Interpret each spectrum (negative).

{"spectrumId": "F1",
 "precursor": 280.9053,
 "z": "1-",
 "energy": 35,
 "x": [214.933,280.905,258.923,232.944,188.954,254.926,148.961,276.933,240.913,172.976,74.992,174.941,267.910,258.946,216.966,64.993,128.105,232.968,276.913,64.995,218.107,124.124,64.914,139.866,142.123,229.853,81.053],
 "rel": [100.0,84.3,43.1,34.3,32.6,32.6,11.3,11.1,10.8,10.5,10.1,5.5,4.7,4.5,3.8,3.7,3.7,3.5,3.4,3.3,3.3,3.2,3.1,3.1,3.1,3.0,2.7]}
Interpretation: Reads as inorganic or metal-containing ion. Confidence 0.80. RT = 18.3 min

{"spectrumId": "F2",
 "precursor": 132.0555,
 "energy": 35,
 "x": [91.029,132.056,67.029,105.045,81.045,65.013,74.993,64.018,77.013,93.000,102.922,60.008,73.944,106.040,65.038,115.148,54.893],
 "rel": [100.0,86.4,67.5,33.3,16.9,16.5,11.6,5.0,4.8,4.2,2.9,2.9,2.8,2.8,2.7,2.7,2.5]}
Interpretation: Ion formula probably C7H6N3-. The call may need more than this one scan. Confidence 0.65. RT = 18.0 min.
Peaks:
  132.056 C7H6N3- (precursor)
  105.045 C6H5N2- (HCN lost)
  91.029 C5H3N2- (C2H3N lost)
  77.013 C4HN2- (C3H5N lost)
  67.029 C3H3N2- (C4H3N lost)
  65.013 C3HN2- (C4H5N lost)
  64.018 C4H2N- (C3H4N2 lost)

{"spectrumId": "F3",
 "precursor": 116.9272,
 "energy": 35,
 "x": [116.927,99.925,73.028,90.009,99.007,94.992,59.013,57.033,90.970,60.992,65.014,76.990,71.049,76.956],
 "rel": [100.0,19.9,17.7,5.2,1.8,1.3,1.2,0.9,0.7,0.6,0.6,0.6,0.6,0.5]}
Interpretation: No confident match or formula. RT = 18.3 min

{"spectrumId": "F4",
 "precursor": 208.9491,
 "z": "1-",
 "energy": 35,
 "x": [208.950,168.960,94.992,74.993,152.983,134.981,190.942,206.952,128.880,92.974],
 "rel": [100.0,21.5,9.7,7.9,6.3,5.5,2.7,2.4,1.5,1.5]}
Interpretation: Reads as inorganic or metal-containing ion. Confidence 0.65. RT = 18.0 min

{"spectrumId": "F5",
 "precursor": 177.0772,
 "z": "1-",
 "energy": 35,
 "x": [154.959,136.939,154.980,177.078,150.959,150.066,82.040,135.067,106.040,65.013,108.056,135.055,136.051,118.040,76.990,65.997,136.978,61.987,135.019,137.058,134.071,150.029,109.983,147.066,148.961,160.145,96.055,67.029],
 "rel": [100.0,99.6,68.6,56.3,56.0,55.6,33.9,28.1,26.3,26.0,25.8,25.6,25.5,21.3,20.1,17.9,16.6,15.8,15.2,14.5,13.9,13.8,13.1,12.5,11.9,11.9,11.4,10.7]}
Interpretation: Mass differences fit CH2O to 147.066, HNCO to 134.071. Fragments with one fitting formula: 82.040 C3H4N3-, 67.029 C3H3N2-. RT = 18.1 min

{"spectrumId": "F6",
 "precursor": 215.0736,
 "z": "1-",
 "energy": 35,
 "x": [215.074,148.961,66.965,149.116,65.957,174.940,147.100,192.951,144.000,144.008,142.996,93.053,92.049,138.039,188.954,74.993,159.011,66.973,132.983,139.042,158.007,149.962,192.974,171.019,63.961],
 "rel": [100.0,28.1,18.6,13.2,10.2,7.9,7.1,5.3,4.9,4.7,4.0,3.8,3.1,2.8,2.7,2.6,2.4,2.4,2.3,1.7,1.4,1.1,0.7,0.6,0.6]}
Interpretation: Unknown. RT = 18.5 min

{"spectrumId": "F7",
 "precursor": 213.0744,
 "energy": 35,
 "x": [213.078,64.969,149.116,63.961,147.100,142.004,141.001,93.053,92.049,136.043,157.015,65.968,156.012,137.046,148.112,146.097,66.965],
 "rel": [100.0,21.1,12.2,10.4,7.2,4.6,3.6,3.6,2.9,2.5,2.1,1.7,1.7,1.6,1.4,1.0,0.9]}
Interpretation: Fragments with one fitting formula: 92.049 C6H6N-. The spectrum may be mixed. RT = 18.2 min

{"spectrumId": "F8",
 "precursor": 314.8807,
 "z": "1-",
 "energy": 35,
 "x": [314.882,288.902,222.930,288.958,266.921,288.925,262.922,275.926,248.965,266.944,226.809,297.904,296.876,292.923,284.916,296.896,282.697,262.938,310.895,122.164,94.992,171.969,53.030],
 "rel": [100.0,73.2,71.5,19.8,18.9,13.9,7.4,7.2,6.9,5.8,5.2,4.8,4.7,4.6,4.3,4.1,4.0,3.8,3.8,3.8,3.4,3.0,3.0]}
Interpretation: Reads as inorganic or metal-containing ion. Confidence 0.80. RT = 18.4 min

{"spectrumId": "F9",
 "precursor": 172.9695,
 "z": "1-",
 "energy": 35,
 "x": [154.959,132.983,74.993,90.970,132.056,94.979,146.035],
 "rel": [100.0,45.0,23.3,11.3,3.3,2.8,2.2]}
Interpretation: Mass differences fit H2O to 154.959. The spectrum may be mixed. RT = 17.8 min

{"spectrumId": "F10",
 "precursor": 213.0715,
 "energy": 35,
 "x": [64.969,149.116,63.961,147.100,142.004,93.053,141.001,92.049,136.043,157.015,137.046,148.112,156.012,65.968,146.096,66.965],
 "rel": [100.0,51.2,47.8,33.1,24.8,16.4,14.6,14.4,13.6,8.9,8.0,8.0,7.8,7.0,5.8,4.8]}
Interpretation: Unknown. The spectrum may be mixed. RT = 18.0 min

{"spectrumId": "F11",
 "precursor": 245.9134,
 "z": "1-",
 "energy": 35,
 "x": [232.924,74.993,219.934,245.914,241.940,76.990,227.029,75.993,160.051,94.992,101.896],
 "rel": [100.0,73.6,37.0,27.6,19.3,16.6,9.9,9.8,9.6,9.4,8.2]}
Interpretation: Reads as inorganic or metal-containing ion. A better scan would help confirm this. Confidence 0.78. RT = 17.8 min

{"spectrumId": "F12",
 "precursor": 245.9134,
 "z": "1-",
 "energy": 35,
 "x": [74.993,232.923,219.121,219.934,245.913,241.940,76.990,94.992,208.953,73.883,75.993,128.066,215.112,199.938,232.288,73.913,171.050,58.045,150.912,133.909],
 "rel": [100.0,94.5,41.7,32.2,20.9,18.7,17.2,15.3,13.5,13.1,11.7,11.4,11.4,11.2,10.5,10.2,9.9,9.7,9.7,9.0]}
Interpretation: Reads as inorganic or metal-containing ion. Confidence 0.80. RT = 18.2 min

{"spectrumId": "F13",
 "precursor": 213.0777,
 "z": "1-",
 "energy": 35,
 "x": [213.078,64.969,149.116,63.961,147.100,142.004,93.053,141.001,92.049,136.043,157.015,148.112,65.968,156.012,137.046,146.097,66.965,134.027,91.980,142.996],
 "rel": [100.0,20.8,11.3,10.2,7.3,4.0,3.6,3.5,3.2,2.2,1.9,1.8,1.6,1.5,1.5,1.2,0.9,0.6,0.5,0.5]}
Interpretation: Fragments with one fitting formula: 148.112 C10H14N-, 146.097 C10H12N-, 92.049 C6H6N-. RT = 18.4 min

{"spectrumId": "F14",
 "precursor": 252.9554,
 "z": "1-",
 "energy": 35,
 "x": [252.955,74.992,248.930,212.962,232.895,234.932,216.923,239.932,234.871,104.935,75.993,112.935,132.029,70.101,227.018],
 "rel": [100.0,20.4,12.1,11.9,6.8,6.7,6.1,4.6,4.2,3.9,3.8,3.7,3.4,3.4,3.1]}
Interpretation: Reads as inorganic or metal-containing ion. Confidence 0.65. The spectrum may be mixed. RT = 18.1 min

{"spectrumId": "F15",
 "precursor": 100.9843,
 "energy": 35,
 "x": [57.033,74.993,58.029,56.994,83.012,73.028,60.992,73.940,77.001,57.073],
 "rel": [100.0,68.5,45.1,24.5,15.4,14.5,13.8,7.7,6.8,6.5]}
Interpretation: No annotation. The spectrum may be mixed. RT = 18.2 min

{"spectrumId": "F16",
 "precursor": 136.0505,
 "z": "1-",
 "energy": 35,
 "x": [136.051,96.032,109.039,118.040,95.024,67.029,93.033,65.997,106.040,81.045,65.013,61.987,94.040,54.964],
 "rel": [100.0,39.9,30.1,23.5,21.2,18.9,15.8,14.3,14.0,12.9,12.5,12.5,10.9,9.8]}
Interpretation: Mass differences fit H2O to 118.040, HCN to 109.039, CH2O to 106.040, C2H2O to 94.040. Candidate ion formulas, none certain: C6H6N3O- (score 0.88, explains 88%). If C6H6N3O-: main product ions: 118.040 C6H4N3-, 109.039 C5H5N2O-, 106.040 C5H4N3-, 95.024 C4H3N2O-, 94.040 C4H4N3-, 81.045 C4H5N2-, 67.029 C3H3N2-, 65.997 C3NO-, 65.013 C3HN2-. RT = 18.2 min

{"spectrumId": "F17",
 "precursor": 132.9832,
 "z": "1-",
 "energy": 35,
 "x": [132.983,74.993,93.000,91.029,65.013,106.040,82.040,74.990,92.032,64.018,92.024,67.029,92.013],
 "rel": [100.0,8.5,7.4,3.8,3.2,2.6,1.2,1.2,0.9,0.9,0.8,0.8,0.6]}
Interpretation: Not annotated. RT = 18.2 min

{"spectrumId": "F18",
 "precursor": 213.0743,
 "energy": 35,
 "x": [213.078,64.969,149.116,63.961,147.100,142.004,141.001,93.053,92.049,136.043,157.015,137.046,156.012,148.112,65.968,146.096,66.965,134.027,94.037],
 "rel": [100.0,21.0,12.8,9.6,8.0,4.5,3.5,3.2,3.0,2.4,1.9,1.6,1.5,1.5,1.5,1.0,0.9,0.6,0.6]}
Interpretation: Fragments with one fitting formula: 92.049 C6H6N-. The spectrum may be mixed. RT = 17.8 min

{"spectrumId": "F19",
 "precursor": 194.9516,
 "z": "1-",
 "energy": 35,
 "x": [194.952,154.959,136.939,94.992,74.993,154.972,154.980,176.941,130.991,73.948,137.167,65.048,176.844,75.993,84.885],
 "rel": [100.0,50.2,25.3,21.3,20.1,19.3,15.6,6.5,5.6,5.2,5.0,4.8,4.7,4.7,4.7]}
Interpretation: Reads as inorganic or metal-containing ion. Confidence 0.80. The spectrum may be mixed. RT = 18.0 min

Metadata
Acquired on: Q Exactive
Preparation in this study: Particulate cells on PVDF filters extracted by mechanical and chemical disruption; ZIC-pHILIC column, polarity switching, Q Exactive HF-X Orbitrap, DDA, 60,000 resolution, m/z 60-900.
Method: HILIC negative mode DDA
Run type: standard
Material: standard mix of compounds in water
This injection: sample source: Standards; chromatography: HILIC; SeQuant ZIC- pHILIC (150 x 2.1mm,5um)
Data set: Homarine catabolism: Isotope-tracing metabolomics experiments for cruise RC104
